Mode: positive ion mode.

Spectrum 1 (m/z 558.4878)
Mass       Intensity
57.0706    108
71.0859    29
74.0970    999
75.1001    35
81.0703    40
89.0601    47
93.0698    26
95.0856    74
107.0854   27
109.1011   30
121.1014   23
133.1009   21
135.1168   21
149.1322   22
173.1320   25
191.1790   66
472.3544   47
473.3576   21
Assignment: Ion formula probably C36H64NO3+. Retention 685 s.
Annotated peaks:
  191.1790 C14H23+
  95.0856 C7H11+
  74.0970 C4H12N+
  57.0706 C4H9+

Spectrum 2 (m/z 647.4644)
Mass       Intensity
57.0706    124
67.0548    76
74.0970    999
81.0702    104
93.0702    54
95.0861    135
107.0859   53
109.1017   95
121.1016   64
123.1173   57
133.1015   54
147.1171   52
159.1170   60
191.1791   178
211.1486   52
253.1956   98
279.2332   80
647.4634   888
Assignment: Ion formula C40H64NaO5+; adduct and structure open. This ion alone may not settle the call. Retention 685 s.

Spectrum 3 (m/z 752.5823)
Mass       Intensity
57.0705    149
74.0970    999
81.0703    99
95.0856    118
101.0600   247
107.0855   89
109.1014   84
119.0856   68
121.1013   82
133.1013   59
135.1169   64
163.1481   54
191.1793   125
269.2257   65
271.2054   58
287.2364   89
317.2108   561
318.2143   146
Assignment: Candidate ion formulas, none certain: C47H78NO6+ (score 0.64, explains 78%). Under C47H78NO6+: assigned ions: 317.2108 C20H29O3+, 287.2364 C20H31O+, 271.2054 C19H27O+, 191.1793 C14H23+, 163.1481 C12H19+, 119.0856 C9H11+, 109.1014 C8H13+, 107.0855 C8H11+, 101.0600 C5H9O2+, 95.0856 C7H11+, 81.0703 C6H9+, 57.0705 C4H9+. Retention 687 s.

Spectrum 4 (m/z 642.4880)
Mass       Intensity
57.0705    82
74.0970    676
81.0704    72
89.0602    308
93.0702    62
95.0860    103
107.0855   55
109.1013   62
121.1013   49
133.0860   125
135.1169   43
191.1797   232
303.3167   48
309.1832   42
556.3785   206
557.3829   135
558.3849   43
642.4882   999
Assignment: Low-mass fragments fit 109.1013 C8H13+, 107.0855 C8H11+, 95.0860 C7H11+, 93.0702 C7H9+, 89.0602 C4H9O2+, 81.0704 C6H9+, 74.0970 C4H12N+. Retention 691 s.

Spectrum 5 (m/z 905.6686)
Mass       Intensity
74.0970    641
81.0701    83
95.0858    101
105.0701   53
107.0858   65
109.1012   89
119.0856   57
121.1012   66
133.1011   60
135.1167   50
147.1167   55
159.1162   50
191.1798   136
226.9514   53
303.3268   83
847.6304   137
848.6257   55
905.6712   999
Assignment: Ion formula probably C51H94NaO11+. This ion alone may not settle the call. Retention 694 s.

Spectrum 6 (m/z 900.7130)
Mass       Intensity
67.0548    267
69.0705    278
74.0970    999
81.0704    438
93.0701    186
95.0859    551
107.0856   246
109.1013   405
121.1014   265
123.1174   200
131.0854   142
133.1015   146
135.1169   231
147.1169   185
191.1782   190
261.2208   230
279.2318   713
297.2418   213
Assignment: Ion formula probably C51H98NO11+. Retention 695 s.
Annotated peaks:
  279.2318 C18H31O2+
  261.2208 C18H29O+
  109.1013 C8H13+
  107.0856 C8H11+
  95.0859 C7H11+
  93.0701 C7H9+
  81.0704 C6H9+
  69.0705 C5H9+
  67.0548 C5H7+

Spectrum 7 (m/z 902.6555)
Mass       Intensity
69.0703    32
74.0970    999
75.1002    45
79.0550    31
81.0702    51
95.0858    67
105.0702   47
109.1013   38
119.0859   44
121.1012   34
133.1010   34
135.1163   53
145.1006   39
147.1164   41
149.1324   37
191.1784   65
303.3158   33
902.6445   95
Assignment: Low-mass fragments fit 95.0858 C7H11+, 81.0702 C6H9+, 74.0970 C4H12N+. Retention 697 s.

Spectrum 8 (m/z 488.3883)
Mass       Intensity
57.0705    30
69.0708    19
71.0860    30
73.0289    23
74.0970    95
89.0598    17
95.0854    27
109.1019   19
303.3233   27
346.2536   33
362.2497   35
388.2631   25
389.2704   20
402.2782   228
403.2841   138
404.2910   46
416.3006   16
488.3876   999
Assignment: Low-mass fragments fit 95.0854 C7H11+, 89.0598 C4H9O2+, 73.0289 C3H5O2+, 71.0860 C5H11+. Retention 698 s.

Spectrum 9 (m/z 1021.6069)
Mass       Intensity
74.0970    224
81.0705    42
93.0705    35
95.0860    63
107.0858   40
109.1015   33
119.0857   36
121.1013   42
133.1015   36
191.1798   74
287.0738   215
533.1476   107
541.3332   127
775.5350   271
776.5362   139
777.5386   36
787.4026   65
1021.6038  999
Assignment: Low-mass fragments fit 119.0857 C9H11+, 109.1015 C8H13+, 107.0858 C8H11+, 95.0860 C7H11+, 93.0705 C7H9+, 81.0705 C6H9+, 74.0970 C4H12N+. Retention 699 s.

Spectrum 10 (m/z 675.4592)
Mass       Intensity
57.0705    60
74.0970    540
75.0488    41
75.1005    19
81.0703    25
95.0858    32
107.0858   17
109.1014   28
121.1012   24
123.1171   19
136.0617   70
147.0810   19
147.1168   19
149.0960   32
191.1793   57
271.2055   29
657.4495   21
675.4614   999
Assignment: Candidate ion formulas, none certain: C38H63N2O8+ (score 0.23, explains 78%); C39H59N6O4+ (score 0.09, explains 85%). Low-mass fragments fit 136.0617 C5H6N5+, 109.1014 C8H13+, 95.0858 C7H11+, 74.0970 C4H12N+. Retention 702 s.

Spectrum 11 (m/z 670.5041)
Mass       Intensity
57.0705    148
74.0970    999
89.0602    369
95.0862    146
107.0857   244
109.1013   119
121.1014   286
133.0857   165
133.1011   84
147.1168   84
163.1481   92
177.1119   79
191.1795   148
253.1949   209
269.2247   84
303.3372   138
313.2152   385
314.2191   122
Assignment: Low-mass fragments fit 163.1481 C12H19+, 109.1013 C8H13+, 107.0857 C8H11+, 89.0602 C4H9O2+, 74.0970 C4H12N+. Retention 703 s.

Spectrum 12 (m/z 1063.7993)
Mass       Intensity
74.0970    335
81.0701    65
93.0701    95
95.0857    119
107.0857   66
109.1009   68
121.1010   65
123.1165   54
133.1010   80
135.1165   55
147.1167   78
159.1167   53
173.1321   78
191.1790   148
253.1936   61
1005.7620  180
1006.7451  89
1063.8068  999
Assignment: Low-mass fragments fit 109.1009 C8H13+, 107.0857 C8H11+, 95.0857 C7H11+, 93.0701 C7H9+, 81.0701 C6H9+, 74.0970 C4H12N+. Retention 703 s.

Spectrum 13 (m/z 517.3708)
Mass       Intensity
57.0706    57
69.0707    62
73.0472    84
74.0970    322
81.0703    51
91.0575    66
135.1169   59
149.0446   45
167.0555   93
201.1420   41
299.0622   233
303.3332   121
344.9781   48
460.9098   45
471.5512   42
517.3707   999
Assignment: Ion formula probably C26H54NaO8+. This ion alone may not settle the call. Retention 705 s.

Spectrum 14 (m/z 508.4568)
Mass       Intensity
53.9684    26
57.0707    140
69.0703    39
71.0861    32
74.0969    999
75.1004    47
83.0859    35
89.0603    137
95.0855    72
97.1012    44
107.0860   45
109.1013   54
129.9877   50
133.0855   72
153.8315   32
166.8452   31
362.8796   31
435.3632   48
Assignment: Low-mass fragments fit 109.1013 C8H13+, 95.0855 C7H11+, 74.0969 C4H12N+. Retention 714 s.

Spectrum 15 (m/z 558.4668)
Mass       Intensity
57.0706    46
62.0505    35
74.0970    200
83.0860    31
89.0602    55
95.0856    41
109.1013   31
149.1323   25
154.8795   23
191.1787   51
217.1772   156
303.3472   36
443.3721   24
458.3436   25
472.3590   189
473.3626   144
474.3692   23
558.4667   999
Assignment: Low-mass fragments fit 149.1323 C11H17+, 109.1013 C8H13+, 95.0856 C7H11+, 89.0602 C4H9O2+, 83.0860 C6H11+, 74.0970 C4H12N+. Retention 714 s.

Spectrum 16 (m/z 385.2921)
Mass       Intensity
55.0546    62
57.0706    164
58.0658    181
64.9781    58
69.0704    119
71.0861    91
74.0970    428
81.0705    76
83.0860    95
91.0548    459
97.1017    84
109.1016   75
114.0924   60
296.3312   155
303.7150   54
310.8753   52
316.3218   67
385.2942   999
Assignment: Low-mass fragments fit 109.1016 C8H13+, 97.1017 C7H13+, 91.0548 C7H7+, 83.0860 C6H11+, 74.0970 C4H12N+, 71.0861 C5H11+, 69.0704 C5H9+, 55.0546 C4H7+. Retention 717 s.

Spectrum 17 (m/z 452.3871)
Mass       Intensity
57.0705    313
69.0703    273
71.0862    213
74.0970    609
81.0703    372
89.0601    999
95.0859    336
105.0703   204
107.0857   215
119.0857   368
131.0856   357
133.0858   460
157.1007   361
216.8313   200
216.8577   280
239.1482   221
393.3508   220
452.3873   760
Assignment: Ion formula probably C31H50NO+. This ion alone may not settle the call. Retention 719 s.
Annotated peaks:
  452.3873 C31H50NO+ precursor
  119.0857 C9H11+
  107.0857 C8H11+
  105.0703 C8H9+
  95.0859 C7H11+
  81.0703 C6H9+
  74.0970 C4H12N+
  71.0862 C5H11+
  69.0703 C5H9+
  57.0705 C4H9+

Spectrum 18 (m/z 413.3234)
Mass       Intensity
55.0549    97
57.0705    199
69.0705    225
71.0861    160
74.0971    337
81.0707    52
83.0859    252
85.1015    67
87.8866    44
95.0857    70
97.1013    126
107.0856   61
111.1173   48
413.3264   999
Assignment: Low-mass fragments fit 111.1173 C8H15+, 107.0856 C8H11+, 97.1013 C7H13+, 95.0857 C7H11+, 85.1015 C6H13+, 83.0859 C6H11+, 71.0861 C5H11+. Retention 721 s.

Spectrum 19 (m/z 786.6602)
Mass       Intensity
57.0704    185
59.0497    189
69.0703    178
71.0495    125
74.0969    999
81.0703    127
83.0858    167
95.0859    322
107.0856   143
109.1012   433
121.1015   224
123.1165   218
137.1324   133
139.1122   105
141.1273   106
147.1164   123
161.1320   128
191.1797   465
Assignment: Ion formula probably C49H88NO6+. Likely class: Glycerolipids. Retention 722 s.
Annotated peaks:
  191.1797 C14H23+
  161.1320 C12H17+
  141.1273 C9H17O+
  139.1122 C9H15O+
  137.1324 C10H17+
  109.1012 C8H13+
  107.0856 C8H11+
  95.0859 C7H11+
  83.0858 C6H11+
  81.0703 C6H9+
  71.0495 C4H7O+
  69.0703 C5H9+
  59.0497 C3H7O+
  57.0704 C4H9+

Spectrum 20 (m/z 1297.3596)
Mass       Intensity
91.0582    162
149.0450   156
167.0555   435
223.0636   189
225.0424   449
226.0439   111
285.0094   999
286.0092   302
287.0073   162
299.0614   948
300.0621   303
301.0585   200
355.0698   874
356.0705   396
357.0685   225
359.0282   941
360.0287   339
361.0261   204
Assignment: Reads as siloxane background ion. Retention 735 s.

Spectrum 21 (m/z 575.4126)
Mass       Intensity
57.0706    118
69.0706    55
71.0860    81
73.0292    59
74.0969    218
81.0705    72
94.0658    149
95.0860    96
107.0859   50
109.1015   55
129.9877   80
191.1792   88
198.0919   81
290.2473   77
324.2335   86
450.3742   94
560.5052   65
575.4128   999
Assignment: Ion formula probably C29H60NaO9+. This ion alone may not settle the call. Retention 751 s.

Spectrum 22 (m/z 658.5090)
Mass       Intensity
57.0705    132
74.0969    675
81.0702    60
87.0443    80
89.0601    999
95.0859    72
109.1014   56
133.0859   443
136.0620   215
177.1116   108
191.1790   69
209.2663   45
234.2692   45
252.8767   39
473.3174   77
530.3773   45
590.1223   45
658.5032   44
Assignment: Ion formula probably C33H72NO11+. This spectrum alone may not be enough to confirm it. Retention 759 s.
Annotated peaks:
  658.5032 C33H72NO11+ precursor
  191.1790 C14H23+
  177.1116 C8H17O4+
  109.1014 C8H13+
  95.0859 C7H11+
  89.0601 C4H9O2+
  87.0443 C4H7O2+
  81.0702 C6H9+
  57.0705 C4H9+

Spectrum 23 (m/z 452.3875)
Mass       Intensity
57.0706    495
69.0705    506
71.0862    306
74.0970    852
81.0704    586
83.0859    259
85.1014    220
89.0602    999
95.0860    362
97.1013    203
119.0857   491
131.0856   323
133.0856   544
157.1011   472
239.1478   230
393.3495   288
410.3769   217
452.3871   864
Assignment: Neutral losses: C2H2O to 410.3769. Low-mass fragments fit 119.0857 C9H11+, 97.1013 C7H13+, 95.0860 C7H11+, 89.0602 C4H9O2+, 85.1014 C6H13+, 83.0859 C6H11+, 81.0704 C6H9+, 74.0970 C4H12N+. Retention 761 s.

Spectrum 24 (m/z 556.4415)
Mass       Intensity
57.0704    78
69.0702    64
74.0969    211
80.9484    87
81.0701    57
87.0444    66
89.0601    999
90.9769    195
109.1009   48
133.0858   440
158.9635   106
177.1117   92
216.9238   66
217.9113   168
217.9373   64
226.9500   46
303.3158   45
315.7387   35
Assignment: Ion formula probably C28H62NO9+. Retention 765 s.
Annotated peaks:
  177.1117 C8H17O4+
  109.1009 C8H13+
  89.0601 C4H9O2+
  87.0444 C4H7O2+
  81.0701 C6H9+
  69.0702 C5H9+
  57.0704 C4H9+

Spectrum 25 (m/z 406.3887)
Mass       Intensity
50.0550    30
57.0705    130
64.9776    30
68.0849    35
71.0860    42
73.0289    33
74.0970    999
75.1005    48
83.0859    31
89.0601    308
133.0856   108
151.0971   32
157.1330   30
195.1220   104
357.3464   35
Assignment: Ion formula probably C23H52NO4+. Retention 767 s.
Annotated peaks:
  71.0860 C5H11+
  57.0705 C4H9+

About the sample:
Source given for the study: environmental samples
MS platform: Q Exactive HF
Preparation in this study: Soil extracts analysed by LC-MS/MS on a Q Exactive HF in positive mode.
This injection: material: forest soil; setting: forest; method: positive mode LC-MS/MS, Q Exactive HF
Study: Tuebingen Forest Soil Meta-Metabolome
